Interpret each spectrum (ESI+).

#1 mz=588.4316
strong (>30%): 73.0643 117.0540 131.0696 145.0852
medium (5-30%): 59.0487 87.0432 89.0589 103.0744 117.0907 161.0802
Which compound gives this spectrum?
C28H62NO11+; most likely C28H58O11 as [M+NH4]+. No structure assigned. Elutes at 432 s.
Peak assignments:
- m/z 59.0487 C3H7O+
- m/z 73.0643 C4H9O+
- m/z 87.0432 C4H7O2+
- m/z 89.0589 C4H9O2+
- m/z 103.0744 C5H11O2+
- m/z 117.0540 C5H9O3+
- m/z 117.0907 C6H13O2+
- m/z 131.0696 C6H11O3+
- m/z 145.0852 C7H13O3+
- m/z 161.0802 C7H13O4+

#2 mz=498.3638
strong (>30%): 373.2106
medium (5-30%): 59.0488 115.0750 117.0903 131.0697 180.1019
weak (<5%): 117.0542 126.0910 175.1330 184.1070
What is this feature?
Composition C24H52NO9+; not identified further. A better scan would help confirm this. Elutes at 439 s.

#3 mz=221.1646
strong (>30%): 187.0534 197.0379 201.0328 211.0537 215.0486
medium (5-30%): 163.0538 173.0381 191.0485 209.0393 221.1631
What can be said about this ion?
Composition C13H21N2O+; not identified further. A better scan would help confirm this. Elutes at 473 s.

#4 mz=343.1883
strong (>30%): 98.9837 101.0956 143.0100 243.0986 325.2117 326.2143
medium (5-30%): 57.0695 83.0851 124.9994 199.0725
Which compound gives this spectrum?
Composition C14H32O7P+; not identified further. Class: Organic phosphoric acids and derivatives. Elutes at 436 s.
Peak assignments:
- m/z 57.0695 C4H9+
- m/z 83.0851 C6H11+
- m/z 98.9837 H4O4P+
- m/z 101.0956 C6H13O+
- m/z 124.9994 C2H6O4P+
- m/z 143.0100 C2H8O5P+
- m/z 199.0725 C6H16O5P+
- m/z 243.0986 C8H20O6P+

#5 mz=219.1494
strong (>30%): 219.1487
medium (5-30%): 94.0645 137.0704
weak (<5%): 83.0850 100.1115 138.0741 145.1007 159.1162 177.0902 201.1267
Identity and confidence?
[M+H]+ of C13H18N2O, probably 1-cyclohexyl-3-phenylurea, O=C(Nc1ccccc1)NC1CCCCC1. Class: Benzene and substituted derivatives. Elutes at 436 s.
Candidates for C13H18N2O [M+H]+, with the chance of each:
- 1-cyclohexyl-3-phenylurea, O=C(Nc1ccccc1)NC1CCCCC1 (0.76)
- not listed (0.24)
Peak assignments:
- m/z 83.0850 C6H11+
- m/z 94.0645 C6H8N+
- m/z 100.1115 C6H14N+
- m/z 137.0704 C7H9N2O+
- m/z 159.1162 C12H15+
- m/z 219.1487 C13H19N2O+ precursor

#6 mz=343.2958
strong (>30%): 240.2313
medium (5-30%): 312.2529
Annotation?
Composition C19H39N2O3+; not identified further. A better scan would help confirm this. Elutes at 463 s.
Peak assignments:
- m/z 240.2313 C15H30NO+
- m/z 312.2529 C18H34NO3+

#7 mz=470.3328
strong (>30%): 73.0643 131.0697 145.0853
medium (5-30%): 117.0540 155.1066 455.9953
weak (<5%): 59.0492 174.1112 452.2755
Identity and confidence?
C22H48NO9+; most likely C22H44O9 as [M+NH4]+. No structure assigned. Elutes at 463 s.
Candidates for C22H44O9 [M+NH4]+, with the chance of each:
- CCOC(=O)CCOCCOCCOCCOCCOCCOCCOCC(C)CC (0.13)
- CCCCCOCCOCCOCCOCCOCCOCCOCCC(=O)OCC (0.05)
- not listed (0.82)
Peak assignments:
- m/z 73.0643 C4H9O+
- m/z 117.0540 C5H9O3+
- m/z 131.0697 C6H11O3+
- m/z 145.0853 C7H13O3+
- m/z 155.1066 C9H15O2+

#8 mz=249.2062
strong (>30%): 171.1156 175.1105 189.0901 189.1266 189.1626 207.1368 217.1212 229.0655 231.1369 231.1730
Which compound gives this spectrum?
Ion formula probably C13H29O4+. The call may need more than this one scan. Elutes at 437 s.

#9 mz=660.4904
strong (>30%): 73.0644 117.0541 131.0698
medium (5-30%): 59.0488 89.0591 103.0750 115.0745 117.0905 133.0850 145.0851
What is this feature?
C32H70NO12+; most likely C32H66O12 as [M+NH4]+. No structure assigned. Elutes at 496 s.
Peak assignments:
- m/z 59.0488 C3H7O+
- m/z 73.0644 C4H9O+
- m/z 89.0591 C4H9O2+
- m/z 103.0750 C5H11O2+
- m/z 115.0745 C6H11O2+
- m/z 117.0541 C5H9O3+
- m/z 117.0905 C6H13O2+
- m/z 131.0698 C6H11O3+
- m/z 133.0850 C6H13O3+
- m/z 145.0851 C7H13O3+

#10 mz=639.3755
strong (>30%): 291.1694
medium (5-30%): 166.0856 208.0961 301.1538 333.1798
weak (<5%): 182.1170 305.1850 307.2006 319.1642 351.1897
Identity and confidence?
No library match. Tentative formulas, best first: C35H51N4O7+, score 0.38. By mass alone: 166.0856 C9H12NO2+. Elutes at 500 s.

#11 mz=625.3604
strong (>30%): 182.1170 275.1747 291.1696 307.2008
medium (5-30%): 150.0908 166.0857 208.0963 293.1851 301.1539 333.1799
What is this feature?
Ion formula probably C34H49N4O7+. Elutes at 450 s.
Peak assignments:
- m/z 150.0908 C9H12NO+
- m/z 166.0857 C9H12NO2+
- m/z 182.1170 C10H16NO2+
- m/z 208.0963 C11H14NO3+
- m/z 275.1747 C16H23N2O2+
- m/z 291.1696 C16H23N2O3+
- m/z 293.1851 C16H25N2O3+
- m/z 301.1539 C17H21N2O3+
- m/z 307.2008 C17H27N2O3+
- m/z 333.1799 C18H25N2O4+

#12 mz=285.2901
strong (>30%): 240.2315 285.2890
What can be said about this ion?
C17H37N2O+; most likely C17H36N2O as [M+H]+. No structure assigned. A better scan would help confirm this. Elutes at 494 s.
Candidates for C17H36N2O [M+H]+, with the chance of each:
- N-[3-(Dimethylamino)propyl]dodecanamide, CCCCCCCCCCCC(=O)NCCCN(C)C (0.38)
- N-[2-(dimethylamino)ethyl]tridecanamide, CCCCCCCCCCCCC(=O)NCCN(C)C (0.05)
- N-[3-(ethylamino)propyl]dodecanamide, CCCCCCCCCCCC(=O)NCCCNCC (0.04)
- not listed (0.53)
Peak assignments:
- m/z 240.2315 C15H30NO+
- m/z 285.2890 C17H37N2O+ precursor

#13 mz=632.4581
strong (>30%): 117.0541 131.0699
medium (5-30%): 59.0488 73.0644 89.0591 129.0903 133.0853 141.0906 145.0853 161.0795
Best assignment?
C30H66NO12+; most likely C30H62O12 as [M+NH4]+. No structure assigned. Elutes at 431 s.
Peak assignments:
- m/z 59.0488 C3H7O+
- m/z 73.0644 C4H9O+
- m/z 89.0591 C4H9O2+
- m/z 117.0541 C5H9O3+
- m/z 129.0903 C7H13O2+
- m/z 131.0699 C6H11O3+
- m/z 133.0853 C6H13O3+
- m/z 141.0906 C8H13O2+
- m/z 145.0853 C7H13O3+
- m/z 161.0795 C7H13O4+

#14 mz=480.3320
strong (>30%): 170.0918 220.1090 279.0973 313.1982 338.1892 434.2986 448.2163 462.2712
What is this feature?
Composition C27H46NO6+; not identified further. A better scan would help confirm this. Elutes at 445 s.

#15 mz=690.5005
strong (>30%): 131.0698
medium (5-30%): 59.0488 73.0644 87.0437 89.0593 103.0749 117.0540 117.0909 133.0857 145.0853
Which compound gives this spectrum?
Ion formula probably C33H72NO13+. Elutes at 460 s.
Peak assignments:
- m/z 59.0488 C3H7O+
- m/z 73.0644 C4H9O+
- m/z 87.0437 C4H7O2+
- m/z 89.0593 C4H9O2+
- m/z 103.0749 C5H11O2+
- m/z 117.0540 C5H9O3+
- m/z 117.0909 C6H13O2+
- m/z 131.0698 C6H11O3+
- m/z 133.0857 C6H13O3+
- m/z 145.0853 C7H13O3+

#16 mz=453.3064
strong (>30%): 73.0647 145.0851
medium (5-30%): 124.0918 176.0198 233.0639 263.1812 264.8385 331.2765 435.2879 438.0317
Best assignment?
Ion formula probably C22H45O9+. This ion alone may not settle the call. Elutes at 465 s.

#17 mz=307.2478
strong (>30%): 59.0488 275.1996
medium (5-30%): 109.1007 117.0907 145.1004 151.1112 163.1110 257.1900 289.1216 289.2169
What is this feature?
Composition C16H35O5+; not identified further. A better scan would help confirm this. Elutes at 491 s.

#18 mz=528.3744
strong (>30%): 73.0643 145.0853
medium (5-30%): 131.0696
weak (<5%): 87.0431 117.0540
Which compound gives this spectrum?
C25H54NO10+; most likely C25H50O10 as [M+NH4]+. No structure assigned. Elutes at 501 s.
Peak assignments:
- m/z 73.0643 C4H9O+
- m/z 117.0540 C5H9O3+
- m/z 131.0696 C6H11O3+
- m/z 145.0853 C7H13O3+

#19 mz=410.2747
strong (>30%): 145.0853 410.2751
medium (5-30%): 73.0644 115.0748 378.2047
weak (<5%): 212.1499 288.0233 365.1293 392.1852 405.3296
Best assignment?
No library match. Tentative formulas, best first: C19H40NO8+, score 0.51. If C19H40NO8+: fragment formulas: 145.0853 C7H13O3+, 115.0748 C6H11O2+, 73.0644 C4H9O+. Elutes at 439 s.

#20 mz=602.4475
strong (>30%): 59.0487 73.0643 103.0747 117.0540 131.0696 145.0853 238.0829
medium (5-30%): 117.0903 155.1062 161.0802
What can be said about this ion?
C29H64NO11+; most likely C29H60O11 as [M+NH4]+. No structure assigned. Elutes at 468 s.
Peak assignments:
- m/z 59.0487 C3H7O+
- m/z 73.0643 C4H9O+
- m/z 103.0747 C5H11O2+
- m/z 117.0540 C5H9O3+
- m/z 117.0903 C6H13O2+
- m/z 131.0696 C6H11O3+
- m/z 145.0853 C7H13O3+
- m/z 155.1062 C9H15O2+
- m/z 161.0802 C7H13O4+
- m/z 238.0829 C12H14O5+•

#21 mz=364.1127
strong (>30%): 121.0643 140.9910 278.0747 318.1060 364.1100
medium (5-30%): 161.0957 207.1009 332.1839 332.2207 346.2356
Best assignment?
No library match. Tentative formulas, best first: C17H19FN3O3S+, score 0.81. The first would be C17H18FN3O3S as [M+H]+. If C17H19FN3O3S+: assigned ions: 318.1060 C16H17FN3OS+, 278.0747 C13H13FN3OS+, 207.1009 C12H15O3+, 140.9910 C5H2FN2S+, 121.0643 C8H9O+. Mass differences fit CH2O2 to 318.1060. Elutes at 456 s.

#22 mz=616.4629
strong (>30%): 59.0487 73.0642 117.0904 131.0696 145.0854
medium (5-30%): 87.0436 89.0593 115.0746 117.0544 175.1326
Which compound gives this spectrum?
Tentatively PPG (10), CC(O)COC(C)COC(C)COC(C)COC(C)COC(C)COC(C)COC(C)COC(C)COC(C)CO (C30H62O11, [M+NH4]+). Class: Organooxygen compounds. Elutes at 493 s.
Candidates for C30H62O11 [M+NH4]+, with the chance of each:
- PPG (10), CC(O)COC(C)COC(C)COC(C)COC(C)COC(C)COC(C)COC(C)COC(C)COC(C)CO (0.53)
- not listed (0.47)
Peak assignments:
- m/z 59.0487 C3H7O+
- m/z 73.0642 C4H9O+
- m/z 87.0436 C4H7O2+
- m/z 89.0593 C4H9O2+
- m/z 115.0746 C6H11O2+
- m/z 117.0544 C5H9O3+
- m/z 117.0904 C6H13O2+
- m/z 131.0696 C6H11O3+
- m/z 145.0854 C7H13O3+
- m/z 175.1326 C9H19O3+

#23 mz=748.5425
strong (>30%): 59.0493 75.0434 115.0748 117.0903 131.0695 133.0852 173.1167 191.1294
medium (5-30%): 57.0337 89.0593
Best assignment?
Ion formula probably C36H78NO14+. Elutes at 485 s.
Peak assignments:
- m/z 57.0337 C3H5O+
- m/z 59.0493 C3H7O+
- m/z 75.0434 C3H7O2+
- m/z 89.0593 C4H9O2+
- m/z 115.0748 C6H11O2+
- m/z 117.0903 C6H13O2+
- m/z 131.0695 C6H11O3+
- m/z 133.0852 C6H13O3+
- m/z 173.1167 C9H17O3+
- m/z 191.1294 C12H17NO+•

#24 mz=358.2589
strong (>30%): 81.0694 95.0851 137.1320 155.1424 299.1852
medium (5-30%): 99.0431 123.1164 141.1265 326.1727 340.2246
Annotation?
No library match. Tentative formulas, best first: C19H36NO5+, score 0.65. The first would be C19H35NO5 as [M+H]+. If C19H36NO5+: peaks explained: 155.1424 C10H19O+, 141.1265 C9H17O+, 137.1320 C10H17+, 123.1164 C9H15+, 99.0431 C5H7O2+, 95.0851 C7H11+, 81.0694 C6H9+. Elutes at 446 s.

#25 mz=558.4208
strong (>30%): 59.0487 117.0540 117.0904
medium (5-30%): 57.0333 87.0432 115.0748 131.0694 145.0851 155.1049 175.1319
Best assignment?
[M+NH4]+ of C27H56O10, probably PPG (9), CC(O)COC(C)COC(C)COC(C)COC(C)COC(C)COC(C)COC(C)COC(C)CO. Class: Organooxygen compounds. Elutes at 473 s.
Candidates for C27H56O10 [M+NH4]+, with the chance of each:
- PPG (9), CC(O)COC(C)COC(C)COC(C)COC(C)COC(C)COC(C)COC(C)COC(C)CO (0.90)
- not listed (0.10)
Peak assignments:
- m/z 57.0333 C3H5O+
- m/z 59.0487 C3H7O+
- m/z 87.0432 C4H7O2+
- m/z 115.0748 C6H11O2+
- m/z 117.0540 C5H9O3+
- m/z 117.0904 C6H13O2+
- m/z 131.0694 C6H11O3+
- m/z 145.0851 C7H13O3+
- m/z 175.1319 C9H19O3+

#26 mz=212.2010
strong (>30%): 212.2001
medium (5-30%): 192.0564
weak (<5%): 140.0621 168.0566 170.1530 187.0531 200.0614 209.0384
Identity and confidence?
Ion formula probably C13H26NO+. A better scan would help confirm this. Elutes at 490 s.

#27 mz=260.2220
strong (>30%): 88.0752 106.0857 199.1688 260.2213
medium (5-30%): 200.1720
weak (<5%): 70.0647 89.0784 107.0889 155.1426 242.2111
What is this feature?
[M+H]+ of C14H29NO3, probably N,N-bis(2-hydroxyethyl)decanamide, CCCCCCCCCC(=O)N(CCO)CCO. Class: Fatty Acyls. Elutes at 439 s.
Candidates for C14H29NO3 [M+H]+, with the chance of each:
- N,N-bis(2-hydroxyethyl)decanamide, CCCCCCCCCC(=O)N(CCO)CCO (0.77)
- not listed (0.23)
Peak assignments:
- m/z 70.0647 C4H8N+
- m/z 88.0752 C4H10NO+
- m/z 106.0857 C4H12NO2+ (*N(CCO)CCO)
- m/z 199.1688 C12H23O2+
- m/z 242.2111 C14H28NO2+
- m/z 260.2213 C14H30NO3+ precursor

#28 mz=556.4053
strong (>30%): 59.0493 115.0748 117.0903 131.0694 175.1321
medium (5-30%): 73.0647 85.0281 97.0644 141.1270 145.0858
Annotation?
C27H58NO10+; most likely C27H54O10 as [M+NH4]+. No structure assigned. A better scan would help confirm this. Elutes at 480 s.
Peak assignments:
- m/z 59.0493 C3H7O+
- m/z 73.0647 C4H9O+
- m/z 85.0281 C4H5O2+
- m/z 97.0644 C6H9O+
- m/z 115.0748 C6H11O2+
- m/z 117.0903 C6H13O2+
- m/z 131.0694 C6H11O3+
- m/z 141.1270 C9H17O+
- m/z 145.0858 C7H13O3+
- m/z 175.1321 C9H19O3+

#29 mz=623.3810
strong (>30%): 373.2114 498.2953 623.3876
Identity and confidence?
Ion formula probably C35H51N4O6+. Elutes at 454 s.
Peak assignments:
- m/z 373.2114 C21H29N2O4+

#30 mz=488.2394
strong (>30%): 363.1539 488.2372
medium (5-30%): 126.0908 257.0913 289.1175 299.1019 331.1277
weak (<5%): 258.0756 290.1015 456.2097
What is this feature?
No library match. Tentative formulas, best first: C25H34N3O7+, score 0.48. By mass alone: 126.0908 C7H12NO+. Elutes at 445 s.

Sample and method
Source given for the study: environmental samples
MS platform: LTQ Orbitrap Elite
Sample: extract: PPL solid-phase extraction; site: Tijuana River; method: LC-MS/MS positive mode, LTQ Orbitrap Elite; setting: river water (Tijuana River); latitude and longitude as deposited: 32.55 N, 117.08 W; material: seawater or river water
Title: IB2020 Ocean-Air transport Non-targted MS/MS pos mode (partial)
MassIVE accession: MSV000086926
